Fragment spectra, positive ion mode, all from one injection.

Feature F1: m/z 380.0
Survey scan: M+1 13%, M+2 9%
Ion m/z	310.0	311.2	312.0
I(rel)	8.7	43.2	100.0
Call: Reads as inorganic or metal-containing ion. This scan alone may not settle the call. Estimated probability 0.78. Eluted at 33.9 min. Collision energy 35.

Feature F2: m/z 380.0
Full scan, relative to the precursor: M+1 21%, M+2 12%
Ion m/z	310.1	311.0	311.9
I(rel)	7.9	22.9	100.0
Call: Reads as inorganic or metal-containing ion. This scan alone may not settle the call. Estimated probability 0.78. Eluted at 33.9 min. Collision energy 35.

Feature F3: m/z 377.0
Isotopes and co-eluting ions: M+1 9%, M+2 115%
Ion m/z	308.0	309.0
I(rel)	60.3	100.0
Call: Reads as inorganic or metal-containing ion. This scan alone may not settle the call. Estimated probability 0.78. Eluted at 34.1 min. Collision energy 35.

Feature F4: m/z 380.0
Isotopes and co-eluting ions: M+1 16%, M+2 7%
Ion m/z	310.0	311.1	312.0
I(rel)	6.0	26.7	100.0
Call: Reads as inorganic or metal-containing ion. This scan alone may not settle the call. Estimated probability 0.78. Eluted at 33.7 min. Collision energy 35.

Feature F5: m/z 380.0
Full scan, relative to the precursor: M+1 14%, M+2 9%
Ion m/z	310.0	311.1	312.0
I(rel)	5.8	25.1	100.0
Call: Reads as inorganic or metal-containing ion. This scan alone may not settle the call. Estimated probability 0.78. Eluted at 33.7 min. Collision energy 35.

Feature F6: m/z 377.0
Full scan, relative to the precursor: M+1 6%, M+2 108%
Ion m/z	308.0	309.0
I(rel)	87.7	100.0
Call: Reads as inorganic or metal-containing ion. This scan alone may not settle the call. Estimated probability 0.78. Eluted at 33.9 min. Collision energy 35.

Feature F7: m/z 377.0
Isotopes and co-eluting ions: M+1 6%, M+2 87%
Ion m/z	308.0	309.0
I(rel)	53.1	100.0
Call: Reads as inorganic or metal-containing ion. This scan alone may not settle the call. Estimated probability 0.78. Eluted at 34.1 min. Collision energy 35.

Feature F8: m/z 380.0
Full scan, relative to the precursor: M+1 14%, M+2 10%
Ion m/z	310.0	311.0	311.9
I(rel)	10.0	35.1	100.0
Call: Reads as inorganic or metal-containing ion. This scan alone may not settle the call. Estimated probability 0.78. Eluted at 33.9 min. Collision energy 35.

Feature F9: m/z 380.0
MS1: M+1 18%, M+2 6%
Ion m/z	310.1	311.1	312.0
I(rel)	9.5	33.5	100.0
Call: Reads as inorganic or metal-containing ion. This scan alone may not settle the call. Estimated probability 0.78. Eluted at 33.6 min. Collision energy 35.

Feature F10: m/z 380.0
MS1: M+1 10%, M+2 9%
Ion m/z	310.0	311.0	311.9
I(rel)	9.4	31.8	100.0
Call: Reads as inorganic or metal-containing ion. This scan alone may not settle the call. Estimated probability 0.78. Eluted at 33.8 min. Collision energy 35.

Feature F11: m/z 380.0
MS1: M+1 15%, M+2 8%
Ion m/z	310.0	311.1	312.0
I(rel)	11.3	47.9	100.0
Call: Reads as inorganic or metal-containing ion. This scan alone may not settle the call. Estimated probability 0.78. Eluted at 34.1 min. Collision energy 35.

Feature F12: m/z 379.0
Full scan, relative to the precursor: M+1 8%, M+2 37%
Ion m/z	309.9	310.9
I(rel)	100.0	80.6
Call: Reads as inorganic or metal-containing ion. This scan alone may not settle the call. Estimated probability 0.78. Eluted at 33.6 min. Collision energy 35.

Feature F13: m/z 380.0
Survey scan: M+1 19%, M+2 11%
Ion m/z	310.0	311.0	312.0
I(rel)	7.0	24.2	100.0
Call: Reads as inorganic or metal-containing ion. This scan alone may not settle the call. Estimated probability 0.78. Eluted at 34.0 min. Collision energy 35.

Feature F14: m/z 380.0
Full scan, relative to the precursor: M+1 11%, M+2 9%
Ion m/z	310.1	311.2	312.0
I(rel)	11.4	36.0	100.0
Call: Reads as inorganic or metal-containing ion. This scan alone may not settle the call. Estimated probability 0.78. Eluted at 34.1 min. Collision energy 35.

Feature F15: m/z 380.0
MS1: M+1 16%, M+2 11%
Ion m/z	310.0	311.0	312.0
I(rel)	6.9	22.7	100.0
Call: Reads as inorganic or metal-containing ion. Estimated probability 0.80. Eluted at 34.0 min. Collision energy 35.

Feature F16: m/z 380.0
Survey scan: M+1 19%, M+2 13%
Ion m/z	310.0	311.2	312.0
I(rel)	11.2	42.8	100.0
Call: Reads as inorganic or metal-containing ion. This scan alone may not settle the call. Estimated probability 0.78. Eluted at 33.6 min. Collision energy 35.

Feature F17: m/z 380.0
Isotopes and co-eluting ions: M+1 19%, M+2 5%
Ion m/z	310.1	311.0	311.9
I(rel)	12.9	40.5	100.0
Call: Reads as inorganic or metal-containing ion. This scan alone may not settle the call. Estimated probability 0.78. Eluted at 34.0 min. Collision energy 35.

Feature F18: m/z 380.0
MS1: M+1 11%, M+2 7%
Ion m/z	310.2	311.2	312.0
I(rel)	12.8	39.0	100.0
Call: Reads as inorganic or metal-containing ion. This scan alone may not settle the call. Estimated probability 0.78. Eluted at 33.8 min. Collision energy 35.

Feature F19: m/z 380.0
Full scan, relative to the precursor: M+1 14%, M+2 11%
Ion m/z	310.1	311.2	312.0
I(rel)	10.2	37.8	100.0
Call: Reads as inorganic or metal-containing ion. This scan alone may not settle the call. Estimated probability 0.78. Eluted at 33.7 min. Collision energy 35.

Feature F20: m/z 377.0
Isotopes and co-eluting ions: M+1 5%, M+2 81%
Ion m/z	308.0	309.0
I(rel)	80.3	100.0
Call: Reads as inorganic or metal-containing ion. This scan alone may not settle the call. Estimated probability 0.78. Eluted at 33.8 min. Collision energy 35.

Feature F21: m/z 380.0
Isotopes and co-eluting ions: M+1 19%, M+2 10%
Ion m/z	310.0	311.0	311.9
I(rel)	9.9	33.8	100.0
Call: Reads as inorganic or metal-containing ion. This scan alone may not settle the call. Estimated probability 0.78. Eluted at 33.7 min. Collision energy 35.

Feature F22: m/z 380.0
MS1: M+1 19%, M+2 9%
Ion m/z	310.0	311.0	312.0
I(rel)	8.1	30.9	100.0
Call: Reads as inorganic or metal-containing ion. This scan alone may not settle the call. Estimated probability 0.78. Eluted at 33.8 min. Collision energy 35.

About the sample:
Source given for the study: Spinacia oleracea
Mass spectrometer: LTQ-FT (Thermo Fisher Scientific)
This injection: tissue: leaf; treatment: UV cut film; cultivar: Nihon; organism: Spinacia oleracea
Repository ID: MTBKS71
